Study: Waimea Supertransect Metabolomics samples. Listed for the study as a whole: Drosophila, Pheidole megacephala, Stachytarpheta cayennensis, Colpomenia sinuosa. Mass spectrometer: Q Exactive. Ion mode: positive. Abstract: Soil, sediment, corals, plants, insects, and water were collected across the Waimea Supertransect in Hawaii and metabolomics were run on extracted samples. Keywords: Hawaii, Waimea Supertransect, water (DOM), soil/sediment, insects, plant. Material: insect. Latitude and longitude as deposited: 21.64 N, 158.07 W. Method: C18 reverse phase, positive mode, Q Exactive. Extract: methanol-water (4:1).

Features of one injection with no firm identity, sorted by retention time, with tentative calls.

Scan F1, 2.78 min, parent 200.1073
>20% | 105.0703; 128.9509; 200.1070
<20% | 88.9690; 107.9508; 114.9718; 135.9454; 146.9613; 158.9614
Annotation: Ion formula probably C13H14NO+.
Candidates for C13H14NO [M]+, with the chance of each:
- 1-[(3-methylphenyl)methyl]pyridin-1-ium-3-ol, Cc1cccc(C[n+]2cccc(O)c2)c1: 0.18
- 1-(2-phenylethyl)pyridin-1-ium-3-ol, Oc1ccc[n+](CCc2ccccc2)c1: 0.14
- 1-[(2-methylphenyl)methyl]pyridin-1-ium-3-ol, Cc1ccccc1C[n+]1cccc(O)c1: 0.06
- something else: 0.62
Annotated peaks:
- 105.0703 C8H9+ (loss of C5H5NO)
- 200.1070 precursor

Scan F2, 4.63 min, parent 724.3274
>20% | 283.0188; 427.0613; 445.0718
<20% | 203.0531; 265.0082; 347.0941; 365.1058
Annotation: Likely formula C30H56NO15P ([M+Na]+, ion C30H56NNaO15P+). This ion alone may not settle the call.
Annotated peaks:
- 365.1058 C12H22NaO11+
- 427.0613 C12H21NaO13P+
- 445.0718 C12H23NaO14P+

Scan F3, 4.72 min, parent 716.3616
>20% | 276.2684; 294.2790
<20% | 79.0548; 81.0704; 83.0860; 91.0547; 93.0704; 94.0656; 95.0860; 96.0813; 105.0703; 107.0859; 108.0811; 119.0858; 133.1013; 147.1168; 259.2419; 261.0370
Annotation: Tentative formulas, best first: C36H55NNaO12+ 0.18. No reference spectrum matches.
